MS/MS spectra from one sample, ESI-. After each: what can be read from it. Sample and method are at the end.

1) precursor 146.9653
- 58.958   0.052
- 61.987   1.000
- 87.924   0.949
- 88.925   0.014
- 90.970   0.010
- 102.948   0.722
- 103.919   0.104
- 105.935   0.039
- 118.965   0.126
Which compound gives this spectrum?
Likely inorganic or metal-containing ion. Confidence 0.80. The spectrum may be mixed. It comes off at 312 s. Energy setting: 30.

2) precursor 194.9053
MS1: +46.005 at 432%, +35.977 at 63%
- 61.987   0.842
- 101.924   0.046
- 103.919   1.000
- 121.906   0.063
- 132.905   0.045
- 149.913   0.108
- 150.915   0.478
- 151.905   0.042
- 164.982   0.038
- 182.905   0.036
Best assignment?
Likely inorganic or metal-containing ion. Confidence 0.80. It comes off at 312 s. Energy setting: 30.

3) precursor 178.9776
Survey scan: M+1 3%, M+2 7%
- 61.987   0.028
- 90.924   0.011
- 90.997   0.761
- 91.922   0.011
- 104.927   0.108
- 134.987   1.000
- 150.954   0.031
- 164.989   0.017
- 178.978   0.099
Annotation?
Likely inorganic or metal-containing ion. A better scan would help confirm this. Confidence 0.78. It comes off at 312 s. Energy setting: 30.

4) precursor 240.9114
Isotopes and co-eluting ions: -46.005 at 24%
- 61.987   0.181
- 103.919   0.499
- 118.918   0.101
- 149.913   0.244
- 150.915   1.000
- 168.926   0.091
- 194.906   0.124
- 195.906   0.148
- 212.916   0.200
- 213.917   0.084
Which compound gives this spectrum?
Likely inorganic or metal-containing ion. Confidence 0.80. It comes off at 312 s. Energy setting: 30.

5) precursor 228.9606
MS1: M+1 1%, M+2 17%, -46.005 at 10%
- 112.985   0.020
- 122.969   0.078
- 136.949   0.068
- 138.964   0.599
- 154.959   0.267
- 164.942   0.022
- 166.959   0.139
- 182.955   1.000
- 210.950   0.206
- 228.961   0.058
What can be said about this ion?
Likely inorganic or metal-containing ion. Confidence 0.80. It comes off at 313 s. Energy setting: 30.

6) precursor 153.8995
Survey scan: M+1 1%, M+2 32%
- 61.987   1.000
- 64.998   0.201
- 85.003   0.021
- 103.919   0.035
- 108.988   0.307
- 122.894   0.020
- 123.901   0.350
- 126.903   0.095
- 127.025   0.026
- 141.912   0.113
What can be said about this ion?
Likely inorganic or metal-containing ion. Confidence 0.80. It comes off at 313 s. Energy setting: 30.

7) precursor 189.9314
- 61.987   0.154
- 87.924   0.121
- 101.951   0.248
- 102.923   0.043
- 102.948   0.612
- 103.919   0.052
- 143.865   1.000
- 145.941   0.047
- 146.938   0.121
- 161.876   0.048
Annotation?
Likely inorganic or metal-containing ion. Confidence 0.80. The spectrum may be mixed. It comes off at 313 s. Energy setting: 30.

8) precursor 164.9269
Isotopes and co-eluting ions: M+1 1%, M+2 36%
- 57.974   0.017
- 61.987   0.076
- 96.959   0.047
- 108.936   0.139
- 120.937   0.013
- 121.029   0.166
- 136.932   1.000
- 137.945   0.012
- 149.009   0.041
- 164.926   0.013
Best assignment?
Likely inorganic or metal-containing ion. Confidence 0.80. It comes off at 313 s. Energy setting: 30.

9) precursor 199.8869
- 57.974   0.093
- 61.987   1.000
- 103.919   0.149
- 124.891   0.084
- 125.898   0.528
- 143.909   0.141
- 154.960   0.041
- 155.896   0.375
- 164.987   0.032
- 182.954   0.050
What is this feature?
Likely inorganic or metal-containing ion. Confidence 0.80. It comes off at 313 s. Energy setting: 30.

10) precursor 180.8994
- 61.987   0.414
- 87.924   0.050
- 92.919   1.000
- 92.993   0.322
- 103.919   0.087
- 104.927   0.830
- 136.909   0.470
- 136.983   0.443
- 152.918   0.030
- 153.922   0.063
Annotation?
Likely inorganic or metal-containing ion. Confidence 0.80. The spectrum may be mixed. It comes off at 313 s. Energy setting: 30.

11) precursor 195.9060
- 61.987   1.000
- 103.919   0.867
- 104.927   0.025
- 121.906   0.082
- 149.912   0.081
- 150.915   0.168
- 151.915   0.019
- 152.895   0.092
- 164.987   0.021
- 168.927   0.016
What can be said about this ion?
Likely inorganic or metal-containing ion. Confidence 0.80. The spectrum may be mixed. It comes off at 314 s. Energy setting: 30.

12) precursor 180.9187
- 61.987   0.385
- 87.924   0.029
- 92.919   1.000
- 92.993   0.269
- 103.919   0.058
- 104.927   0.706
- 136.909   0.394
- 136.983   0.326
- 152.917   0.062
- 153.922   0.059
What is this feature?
Likely inorganic or metal-containing ion. Confidence 0.80. The spectrum may be mixed. It comes off at 314 s. Energy setting: 30.

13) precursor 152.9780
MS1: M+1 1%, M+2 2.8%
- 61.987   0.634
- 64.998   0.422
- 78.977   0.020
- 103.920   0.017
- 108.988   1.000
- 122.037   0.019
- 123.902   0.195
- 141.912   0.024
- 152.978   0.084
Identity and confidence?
Likely inorganic or metal-containing ion. Confidence 0.80. It comes off at 314 s. Energy setting: 30.

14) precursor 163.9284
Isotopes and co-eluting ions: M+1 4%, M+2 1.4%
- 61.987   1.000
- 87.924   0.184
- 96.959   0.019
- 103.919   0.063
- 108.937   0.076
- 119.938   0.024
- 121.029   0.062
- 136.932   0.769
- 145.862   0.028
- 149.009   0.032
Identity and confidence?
Likely inorganic or metal-containing ion. Confidence 0.80. It comes off at 314 s. Energy setting: 30.

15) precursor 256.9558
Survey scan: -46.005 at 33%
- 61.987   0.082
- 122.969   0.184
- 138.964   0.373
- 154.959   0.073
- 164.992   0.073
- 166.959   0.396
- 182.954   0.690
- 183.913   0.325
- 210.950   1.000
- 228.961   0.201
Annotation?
Likely inorganic or metal-containing ion. Confidence 0.80. It comes off at 315 s. Energy setting: 30.

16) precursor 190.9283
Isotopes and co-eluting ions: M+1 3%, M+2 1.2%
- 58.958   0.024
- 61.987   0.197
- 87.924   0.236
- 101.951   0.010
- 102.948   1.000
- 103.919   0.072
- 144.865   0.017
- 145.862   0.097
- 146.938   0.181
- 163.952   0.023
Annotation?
Likely inorganic or metal-containing ion. Confidence 0.80. It comes off at 315 s. Energy setting: 30.

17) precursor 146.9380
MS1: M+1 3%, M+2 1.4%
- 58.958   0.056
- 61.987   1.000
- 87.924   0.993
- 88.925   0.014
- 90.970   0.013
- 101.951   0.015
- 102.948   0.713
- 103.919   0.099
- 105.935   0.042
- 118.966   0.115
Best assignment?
Likely inorganic or metal-containing ion. Confidence 0.80. It comes off at 315 s. Energy setting: 30.

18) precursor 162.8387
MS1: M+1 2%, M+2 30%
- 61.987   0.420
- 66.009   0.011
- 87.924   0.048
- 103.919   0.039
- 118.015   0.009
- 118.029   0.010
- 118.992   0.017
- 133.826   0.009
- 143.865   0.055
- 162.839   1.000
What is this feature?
Likely inorganic or metal-containing ion. Confidence 0.80. It comes off at 315 s. Energy setting: 30.

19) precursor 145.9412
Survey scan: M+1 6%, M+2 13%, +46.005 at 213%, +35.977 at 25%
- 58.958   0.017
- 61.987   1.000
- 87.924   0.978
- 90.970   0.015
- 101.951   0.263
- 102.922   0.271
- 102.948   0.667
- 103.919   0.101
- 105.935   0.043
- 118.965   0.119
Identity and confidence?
Likely inorganic or metal-containing ion. Confidence 0.80. It comes off at 315 s. Energy setting: 30.

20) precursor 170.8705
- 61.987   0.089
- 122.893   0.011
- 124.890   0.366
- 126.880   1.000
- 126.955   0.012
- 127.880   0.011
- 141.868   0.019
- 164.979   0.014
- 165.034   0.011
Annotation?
Likely inorganic or metal-containing ion. Confidence 0.80. The spectrum may be mixed. It comes off at 316 s. Energy setting: 30.

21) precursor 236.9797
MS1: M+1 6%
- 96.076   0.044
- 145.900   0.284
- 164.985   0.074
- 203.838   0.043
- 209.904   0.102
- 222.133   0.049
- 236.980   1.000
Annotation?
Likely inorganic or metal-containing ion. Confidence 0.65. It comes off at 316 s. Energy setting: 30.

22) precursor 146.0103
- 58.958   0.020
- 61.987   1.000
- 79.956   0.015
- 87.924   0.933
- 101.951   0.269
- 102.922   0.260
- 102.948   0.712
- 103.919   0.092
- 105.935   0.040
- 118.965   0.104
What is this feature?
Likely inorganic or metal-containing ion. Confidence 0.80. The spectrum may be mixed. It comes off at 316 s. Energy setting: 30.

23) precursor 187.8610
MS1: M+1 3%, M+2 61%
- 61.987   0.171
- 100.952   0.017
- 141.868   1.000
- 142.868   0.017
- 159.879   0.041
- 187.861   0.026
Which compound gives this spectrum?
Likely inorganic or metal-containing ion. Confidence 0.80. It comes off at 316 s. Energy setting: 30.

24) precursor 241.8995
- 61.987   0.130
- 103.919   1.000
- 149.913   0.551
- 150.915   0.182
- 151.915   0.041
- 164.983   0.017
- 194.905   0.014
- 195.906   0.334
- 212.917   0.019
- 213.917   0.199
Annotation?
Likely inorganic or metal-containing ion. Confidence 0.80. It comes off at 316 s. Energy setting: 30.

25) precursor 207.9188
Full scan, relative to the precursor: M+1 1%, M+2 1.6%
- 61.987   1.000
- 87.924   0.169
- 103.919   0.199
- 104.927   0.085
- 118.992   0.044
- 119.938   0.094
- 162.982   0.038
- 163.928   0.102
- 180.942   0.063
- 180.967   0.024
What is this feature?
Likely inorganic or metal-containing ion. Confidence 0.80. It comes off at 317 s. Energy setting: 30.

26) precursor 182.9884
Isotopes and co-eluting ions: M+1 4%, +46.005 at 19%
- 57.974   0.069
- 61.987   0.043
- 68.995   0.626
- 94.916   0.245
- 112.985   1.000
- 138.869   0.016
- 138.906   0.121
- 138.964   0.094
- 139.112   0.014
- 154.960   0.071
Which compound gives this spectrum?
Likely inorganic or metal-containing ion. A better scan would help confirm this. Confidence 0.77. It comes off at 317 s. Energy setting: 30.

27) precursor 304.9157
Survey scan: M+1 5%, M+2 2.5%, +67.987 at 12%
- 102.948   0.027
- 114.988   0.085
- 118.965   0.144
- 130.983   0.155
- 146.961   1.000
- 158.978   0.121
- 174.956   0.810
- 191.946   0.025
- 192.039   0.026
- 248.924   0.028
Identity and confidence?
Likely inorganic or metal-containing ion. Confidence 0.80. It comes off at 317 s. Energy setting: 30.

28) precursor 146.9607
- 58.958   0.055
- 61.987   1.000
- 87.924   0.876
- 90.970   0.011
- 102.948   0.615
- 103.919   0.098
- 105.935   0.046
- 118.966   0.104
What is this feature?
Likely inorganic or metal-containing ion. Confidence 0.80. The spectrum may be mixed. It comes off at 317 s. Energy setting: 30.

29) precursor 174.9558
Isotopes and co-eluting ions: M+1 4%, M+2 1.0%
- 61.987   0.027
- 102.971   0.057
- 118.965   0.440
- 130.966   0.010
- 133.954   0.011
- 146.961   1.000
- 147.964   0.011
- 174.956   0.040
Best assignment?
Likely inorganic or metal-containing ion. Confidence 0.80. It comes off at 318 s. Energy setting: 30.

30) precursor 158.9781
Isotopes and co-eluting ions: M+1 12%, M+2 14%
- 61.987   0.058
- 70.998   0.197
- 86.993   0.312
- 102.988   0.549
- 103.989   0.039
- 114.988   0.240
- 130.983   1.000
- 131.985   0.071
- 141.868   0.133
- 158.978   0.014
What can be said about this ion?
Mass differences fit CO to 130.983, CO2 to 114.988. No formula scored well. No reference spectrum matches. It comes off at 318 s. Energy setting: 30.

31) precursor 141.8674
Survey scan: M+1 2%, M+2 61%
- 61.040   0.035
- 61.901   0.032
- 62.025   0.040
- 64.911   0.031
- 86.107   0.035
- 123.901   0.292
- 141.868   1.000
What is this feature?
Likely inorganic or metal-containing ion. Confidence 0.65. It comes off at 318 s. Energy setting: 30.

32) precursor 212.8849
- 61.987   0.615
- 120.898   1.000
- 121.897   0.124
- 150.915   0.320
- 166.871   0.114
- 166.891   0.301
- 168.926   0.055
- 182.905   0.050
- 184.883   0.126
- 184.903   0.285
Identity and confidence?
Likely inorganic or metal-containing ion. Confidence 0.80. It comes off at 318 s. Energy setting: 30.

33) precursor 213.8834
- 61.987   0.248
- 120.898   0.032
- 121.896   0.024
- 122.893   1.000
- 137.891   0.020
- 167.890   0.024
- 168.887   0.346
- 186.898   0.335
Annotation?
Likely inorganic or metal-containing ion. Confidence 0.80. It comes off at 318 s. Energy setting: 30.

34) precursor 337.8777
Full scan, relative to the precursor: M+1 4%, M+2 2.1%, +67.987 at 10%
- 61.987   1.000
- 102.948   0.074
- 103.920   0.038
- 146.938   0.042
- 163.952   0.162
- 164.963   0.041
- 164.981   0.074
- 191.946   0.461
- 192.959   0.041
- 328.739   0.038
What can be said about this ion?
Likely inorganic or metal-containing ion. Confidence 0.80. It comes off at 319 s. Energy setting: 30.

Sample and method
MS platform: Thermo Q Exactive Orbitrap
Run details: run type: pooled QC; method: negative mode, reversed phase; chromatography: Reversed phase; Acquity UPLC HSS T3 (150 x 2.1mm,1.8um); material: Cultured cells
Study: Multilevel Plasticity and Altered Glycosylation Drive Aggressiveness in Hypoxic and Glucose-Deprived Bladder Cancer Cells
Accession: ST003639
